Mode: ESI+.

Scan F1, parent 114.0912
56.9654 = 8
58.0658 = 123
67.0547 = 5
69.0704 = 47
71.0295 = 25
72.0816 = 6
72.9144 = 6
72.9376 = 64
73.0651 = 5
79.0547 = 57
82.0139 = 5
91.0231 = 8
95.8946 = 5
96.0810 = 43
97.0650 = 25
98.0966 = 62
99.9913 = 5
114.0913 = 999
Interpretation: C6H12NO+; most likely C6H11NO as [M+H]+. No structure assigned. Observed at 64 s.
Chance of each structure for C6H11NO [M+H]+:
  Caprolactam, OC1=NCCCCC1 (21%)
  oxepan-2-imine, N=C1CCCCCO1 (5%)
  none of these (74%)
Annotated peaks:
  m/z 58.0658 C3H8N+ (loss of C3H4O)
  m/z 67.0547 C5H7+ (loss of CH5NO)
  m/z 69.0704 C5H9+ (loss of CH3NO)
  m/z 72.0816 C4H10N+ (loss of C2H2O)
  m/z 73.0651 C4H9O+ (loss of C2H3N)
  m/z 79.0547 C6H7+ (loss of H2O + NH3)
  m/z 96.0810 C6H10N+ (loss of H2O)
  m/z 97.0650 C6H9O+ (loss of NH3)
  m/z 114.0913 C6H12NO+ (precursor)

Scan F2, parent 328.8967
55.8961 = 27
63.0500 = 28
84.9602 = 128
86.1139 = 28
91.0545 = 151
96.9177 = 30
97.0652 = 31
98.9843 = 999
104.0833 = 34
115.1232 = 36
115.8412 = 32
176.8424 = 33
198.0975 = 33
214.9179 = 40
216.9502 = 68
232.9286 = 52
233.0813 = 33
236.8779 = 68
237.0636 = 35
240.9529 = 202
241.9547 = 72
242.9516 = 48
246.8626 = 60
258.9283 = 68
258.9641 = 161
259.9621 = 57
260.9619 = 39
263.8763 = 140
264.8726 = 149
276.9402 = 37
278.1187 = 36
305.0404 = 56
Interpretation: Likely inorganic or metal-containing ion. Observed at 65 s.

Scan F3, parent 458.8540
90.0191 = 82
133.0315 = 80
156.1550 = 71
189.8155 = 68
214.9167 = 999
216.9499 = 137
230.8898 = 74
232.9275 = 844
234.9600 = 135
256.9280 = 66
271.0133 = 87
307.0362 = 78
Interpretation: Likely inorganic or metal-containing ion. Observed at 67 s.

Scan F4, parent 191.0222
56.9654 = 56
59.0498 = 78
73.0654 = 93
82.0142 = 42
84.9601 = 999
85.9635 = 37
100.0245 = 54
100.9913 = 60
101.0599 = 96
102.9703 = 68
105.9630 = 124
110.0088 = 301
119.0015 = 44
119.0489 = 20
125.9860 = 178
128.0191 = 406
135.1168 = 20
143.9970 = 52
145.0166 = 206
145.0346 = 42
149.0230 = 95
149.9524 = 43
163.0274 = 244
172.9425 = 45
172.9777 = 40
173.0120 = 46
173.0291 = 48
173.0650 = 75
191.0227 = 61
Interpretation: Probably not a sample metabolite as such: calcium adduct ion, CaC5H11O5+. Observed at 67 s.

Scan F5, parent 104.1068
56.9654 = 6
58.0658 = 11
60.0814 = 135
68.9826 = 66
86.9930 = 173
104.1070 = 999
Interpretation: The ion is C5H14NO+. Observed at 68 s.

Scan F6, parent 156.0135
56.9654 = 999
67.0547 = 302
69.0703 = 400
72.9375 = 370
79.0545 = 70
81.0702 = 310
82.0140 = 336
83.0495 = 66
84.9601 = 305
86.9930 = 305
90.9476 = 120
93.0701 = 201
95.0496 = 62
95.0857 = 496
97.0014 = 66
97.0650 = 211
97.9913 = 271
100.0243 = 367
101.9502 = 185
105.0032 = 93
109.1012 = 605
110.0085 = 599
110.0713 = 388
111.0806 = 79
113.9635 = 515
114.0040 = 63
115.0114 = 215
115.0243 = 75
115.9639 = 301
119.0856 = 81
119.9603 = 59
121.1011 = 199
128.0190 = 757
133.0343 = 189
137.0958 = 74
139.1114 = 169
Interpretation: Likely inorganic or metal-containing ion. A better scan would help confirm this. Observed at 65 s.

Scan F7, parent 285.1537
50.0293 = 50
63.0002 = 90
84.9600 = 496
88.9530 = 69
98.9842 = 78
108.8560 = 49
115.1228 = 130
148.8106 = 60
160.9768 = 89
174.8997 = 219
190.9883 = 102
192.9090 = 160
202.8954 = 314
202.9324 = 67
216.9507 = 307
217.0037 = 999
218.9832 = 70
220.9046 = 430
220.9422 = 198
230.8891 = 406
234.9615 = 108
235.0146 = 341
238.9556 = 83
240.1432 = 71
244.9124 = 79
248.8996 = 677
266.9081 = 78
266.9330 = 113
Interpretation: Likely inorganic or metal-containing ion. Observed at 67 s.

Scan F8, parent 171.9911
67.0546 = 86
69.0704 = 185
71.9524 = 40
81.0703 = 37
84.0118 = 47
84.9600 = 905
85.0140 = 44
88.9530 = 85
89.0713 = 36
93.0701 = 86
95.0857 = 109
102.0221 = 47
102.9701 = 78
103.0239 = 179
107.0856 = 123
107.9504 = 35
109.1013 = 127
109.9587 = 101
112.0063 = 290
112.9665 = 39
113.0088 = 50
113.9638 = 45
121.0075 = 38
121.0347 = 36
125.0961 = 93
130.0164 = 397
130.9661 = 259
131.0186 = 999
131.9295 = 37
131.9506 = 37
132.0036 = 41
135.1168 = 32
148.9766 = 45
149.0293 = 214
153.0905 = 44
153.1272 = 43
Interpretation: Likely inorganic or metal-containing ion. A better scan would help confirm this. Observed at 64 s.

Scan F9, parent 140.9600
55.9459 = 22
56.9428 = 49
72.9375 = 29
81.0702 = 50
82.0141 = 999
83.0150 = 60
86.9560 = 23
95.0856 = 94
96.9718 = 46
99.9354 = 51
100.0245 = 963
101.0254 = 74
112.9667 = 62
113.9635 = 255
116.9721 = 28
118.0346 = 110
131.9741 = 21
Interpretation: Formula: undetermined. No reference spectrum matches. Observed at 65 s.

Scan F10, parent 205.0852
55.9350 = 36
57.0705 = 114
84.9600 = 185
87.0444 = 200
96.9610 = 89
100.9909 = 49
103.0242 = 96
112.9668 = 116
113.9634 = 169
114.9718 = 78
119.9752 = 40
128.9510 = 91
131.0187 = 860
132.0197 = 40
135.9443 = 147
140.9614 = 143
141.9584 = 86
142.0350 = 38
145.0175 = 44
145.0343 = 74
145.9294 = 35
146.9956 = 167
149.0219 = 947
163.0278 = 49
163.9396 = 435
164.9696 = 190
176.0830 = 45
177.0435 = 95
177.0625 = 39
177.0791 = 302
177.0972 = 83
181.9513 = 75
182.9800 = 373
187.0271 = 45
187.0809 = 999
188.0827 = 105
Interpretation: Small ions: 87.0444 C4H7O2+, 57.0705 C4H9+. Formula: undetermined. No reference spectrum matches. Observed at 66 s.

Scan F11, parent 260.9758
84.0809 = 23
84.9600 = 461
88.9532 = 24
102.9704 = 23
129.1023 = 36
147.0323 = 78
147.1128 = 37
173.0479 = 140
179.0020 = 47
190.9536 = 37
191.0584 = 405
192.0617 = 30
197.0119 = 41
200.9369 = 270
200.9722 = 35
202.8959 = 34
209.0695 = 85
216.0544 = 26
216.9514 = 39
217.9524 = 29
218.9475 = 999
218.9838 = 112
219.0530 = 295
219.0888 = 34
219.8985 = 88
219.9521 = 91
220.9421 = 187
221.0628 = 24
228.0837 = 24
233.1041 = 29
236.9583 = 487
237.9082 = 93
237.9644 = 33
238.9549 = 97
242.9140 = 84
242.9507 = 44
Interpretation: Likely inorganic or metal-containing ion. Observed at 68 s.

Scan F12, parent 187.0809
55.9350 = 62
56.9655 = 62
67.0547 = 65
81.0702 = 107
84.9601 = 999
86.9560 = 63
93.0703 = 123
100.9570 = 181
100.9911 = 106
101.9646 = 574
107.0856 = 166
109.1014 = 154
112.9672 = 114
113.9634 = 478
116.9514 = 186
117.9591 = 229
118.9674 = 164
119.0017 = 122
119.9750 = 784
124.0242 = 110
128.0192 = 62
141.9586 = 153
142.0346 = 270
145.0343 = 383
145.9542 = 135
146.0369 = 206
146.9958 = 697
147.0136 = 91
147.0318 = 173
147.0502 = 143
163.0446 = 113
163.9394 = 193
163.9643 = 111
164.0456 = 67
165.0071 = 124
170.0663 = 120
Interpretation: Precursor loses C3H6 to 145.0343. Small ions: 109.1014 C8H13+, 93.0703 C7H9+, 81.0702 C6H9+, 67.0547 C5H7+. Formula: undetermined. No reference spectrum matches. Observed at 65 s.

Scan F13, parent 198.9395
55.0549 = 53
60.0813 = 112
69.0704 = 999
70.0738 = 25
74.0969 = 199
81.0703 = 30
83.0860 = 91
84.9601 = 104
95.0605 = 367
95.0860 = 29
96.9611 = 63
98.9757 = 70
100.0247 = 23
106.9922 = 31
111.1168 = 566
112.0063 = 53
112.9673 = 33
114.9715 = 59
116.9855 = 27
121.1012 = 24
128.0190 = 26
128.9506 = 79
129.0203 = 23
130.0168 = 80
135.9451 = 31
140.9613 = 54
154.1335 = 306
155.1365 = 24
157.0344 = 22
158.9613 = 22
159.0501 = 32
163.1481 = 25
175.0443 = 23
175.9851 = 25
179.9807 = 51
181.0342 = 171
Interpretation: Formula: undetermined. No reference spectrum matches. Observed at 66 s.

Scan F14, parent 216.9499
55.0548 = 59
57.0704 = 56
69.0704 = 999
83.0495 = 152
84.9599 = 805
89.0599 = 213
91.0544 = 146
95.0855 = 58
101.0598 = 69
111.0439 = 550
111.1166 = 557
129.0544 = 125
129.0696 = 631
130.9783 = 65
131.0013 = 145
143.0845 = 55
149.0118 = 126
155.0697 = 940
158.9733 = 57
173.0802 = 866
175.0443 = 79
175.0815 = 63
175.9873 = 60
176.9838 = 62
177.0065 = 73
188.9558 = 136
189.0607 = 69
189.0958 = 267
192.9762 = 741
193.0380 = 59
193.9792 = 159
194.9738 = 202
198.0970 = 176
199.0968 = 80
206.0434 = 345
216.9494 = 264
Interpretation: Precursor loses CO to 188.9558. Formula: undetermined. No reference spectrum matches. Observed at 65 s.

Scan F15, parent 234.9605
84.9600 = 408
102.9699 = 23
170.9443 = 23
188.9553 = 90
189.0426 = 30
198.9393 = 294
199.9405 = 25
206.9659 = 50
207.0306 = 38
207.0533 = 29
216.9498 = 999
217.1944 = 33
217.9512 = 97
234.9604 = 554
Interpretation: Likely inorganic or metal-containing ion. Observed at 67 s.

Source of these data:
Organisms in the study include: Bacteria, Fungi
Acquired on: Q Exactive Plus
Setting: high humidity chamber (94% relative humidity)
Material: building material coupon swab
Title: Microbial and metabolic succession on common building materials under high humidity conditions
Tags: metabolomics, built environment
